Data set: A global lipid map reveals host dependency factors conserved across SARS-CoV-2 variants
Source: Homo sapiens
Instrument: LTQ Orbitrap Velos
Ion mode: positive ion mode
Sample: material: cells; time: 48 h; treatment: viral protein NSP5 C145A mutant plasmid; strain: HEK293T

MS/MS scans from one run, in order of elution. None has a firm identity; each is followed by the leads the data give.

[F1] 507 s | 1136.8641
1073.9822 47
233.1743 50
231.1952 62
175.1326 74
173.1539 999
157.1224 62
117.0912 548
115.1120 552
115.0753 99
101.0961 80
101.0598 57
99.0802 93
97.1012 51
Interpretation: Fragments with one fitting formula: 173.1539 C10H21O2+, 157.1224 C9H17O2+, 117.0912 C6H13O2+, 115.1120 C7H15O+, 115.0753 C6H11O2+, 101.0961 C6H13O+, 101.0598 C5H9O2+, 97.1012 C7H13+.

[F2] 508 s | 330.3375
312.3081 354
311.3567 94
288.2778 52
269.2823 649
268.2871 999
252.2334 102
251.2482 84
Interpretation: Ion formula probably C20H44NO2+. Much of the strong signal is not assigned to this ion.

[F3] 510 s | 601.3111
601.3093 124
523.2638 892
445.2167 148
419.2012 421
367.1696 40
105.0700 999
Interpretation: Precursor loses C6H6 to 523.2638. Fragments with one fitting formula: 105.0700 C8H9+. Candidate ion formulas, none certain: C44H41O2+ 0.33.

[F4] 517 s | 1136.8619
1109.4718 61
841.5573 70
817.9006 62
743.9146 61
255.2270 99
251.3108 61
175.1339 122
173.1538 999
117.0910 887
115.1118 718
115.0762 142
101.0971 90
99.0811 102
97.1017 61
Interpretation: Fragments with one fitting formula: 173.1538 C10H21O2+, 117.0910 C6H13O2+, 115.1118 C7H15O+, 115.0762 C6H11O2+, 99.0811 C6H11O+, 97.1017 C7H13+.

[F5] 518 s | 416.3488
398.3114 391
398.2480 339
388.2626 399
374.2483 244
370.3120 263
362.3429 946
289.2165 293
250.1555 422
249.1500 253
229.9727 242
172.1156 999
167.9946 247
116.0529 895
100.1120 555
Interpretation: Fragments with one fitting formula: 100.1120 C6H14N+.

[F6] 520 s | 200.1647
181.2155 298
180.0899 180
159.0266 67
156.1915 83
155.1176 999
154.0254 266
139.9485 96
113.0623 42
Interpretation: Ion formula probably C11H22NO2+. Much of the strong signal is not assigned to this ion.

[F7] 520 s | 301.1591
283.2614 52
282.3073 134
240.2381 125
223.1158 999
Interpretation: The ion is C22H21O+. This scan alone may not settle the call. Much of the strong signal is not assigned to this ion.

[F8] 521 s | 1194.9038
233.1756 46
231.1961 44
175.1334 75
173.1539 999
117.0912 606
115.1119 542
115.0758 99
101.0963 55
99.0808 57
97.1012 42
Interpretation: Fragments with one fitting formula: 173.1539 C10H21O2+, 117.0912 C6H13O2+, 115.1119 C7H15O+, 115.0758 C6H11O2+, 101.0963 C6H13O+, 99.0808 C6H11O+.
